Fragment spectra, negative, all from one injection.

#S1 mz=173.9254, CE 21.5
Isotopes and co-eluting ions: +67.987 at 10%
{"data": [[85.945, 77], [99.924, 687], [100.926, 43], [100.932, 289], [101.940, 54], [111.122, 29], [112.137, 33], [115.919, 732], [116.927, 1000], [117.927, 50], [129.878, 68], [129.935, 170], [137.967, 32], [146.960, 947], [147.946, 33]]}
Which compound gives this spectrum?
Likely inorganic or metal-containing ion. (p = 0.80). It comes off at 4.0 min.

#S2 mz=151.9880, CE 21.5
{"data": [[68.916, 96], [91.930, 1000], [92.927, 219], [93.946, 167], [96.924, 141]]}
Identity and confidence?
Likely inorganic or metal-containing ion. (p = 0.80). It comes off at 4.0 min.

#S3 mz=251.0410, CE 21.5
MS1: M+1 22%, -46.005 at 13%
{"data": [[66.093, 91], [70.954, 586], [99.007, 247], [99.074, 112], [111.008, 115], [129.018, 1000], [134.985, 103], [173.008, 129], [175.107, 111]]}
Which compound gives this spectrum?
Tentative composition C8H11O9-. It comes off at 4.0 min.

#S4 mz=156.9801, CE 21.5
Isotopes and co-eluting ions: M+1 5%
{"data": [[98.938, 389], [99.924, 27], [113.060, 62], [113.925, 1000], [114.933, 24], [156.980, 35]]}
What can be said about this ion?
Likely inorganic or metal-containing ion. (p = 0.80). It comes off at 4.0 min.

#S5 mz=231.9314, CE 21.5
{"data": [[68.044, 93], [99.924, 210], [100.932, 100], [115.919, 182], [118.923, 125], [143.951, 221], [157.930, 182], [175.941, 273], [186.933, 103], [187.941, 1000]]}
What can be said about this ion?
Likely inorganic or metal-containing ion. (p = 0.80). It comes off at 4.0 min.

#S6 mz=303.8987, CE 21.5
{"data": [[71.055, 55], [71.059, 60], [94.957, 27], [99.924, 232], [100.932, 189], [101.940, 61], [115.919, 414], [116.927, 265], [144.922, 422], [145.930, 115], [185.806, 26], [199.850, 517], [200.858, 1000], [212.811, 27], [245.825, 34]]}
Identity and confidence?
Likely inorganic or metal-containing ion. (p = 0.80). It comes off at 4.0 min.

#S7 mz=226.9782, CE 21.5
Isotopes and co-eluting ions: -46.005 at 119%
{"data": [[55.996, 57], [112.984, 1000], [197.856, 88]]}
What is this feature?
Likely inorganic or metal-containing ion. This scan alone may not settle the call. (p = 0.78). It comes off at 4.0 min.

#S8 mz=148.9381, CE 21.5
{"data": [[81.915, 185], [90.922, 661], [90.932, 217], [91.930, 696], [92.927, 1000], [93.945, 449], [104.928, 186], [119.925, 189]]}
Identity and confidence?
Likely inorganic or metal-containing ion. (p = 0.80) The spectrum may be mixed. It comes off at 4.0 min.

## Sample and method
Organism or sample type: Solanum lycopersicum
Acquired on: Thermo Q Exactive Plus Orbitrap
Extract: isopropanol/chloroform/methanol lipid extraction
Strain: Moneymaker
Material: roots
Treatment: hypoxia (48 h waterlogging)
Method: C30 reversed phase, negative mode
Project: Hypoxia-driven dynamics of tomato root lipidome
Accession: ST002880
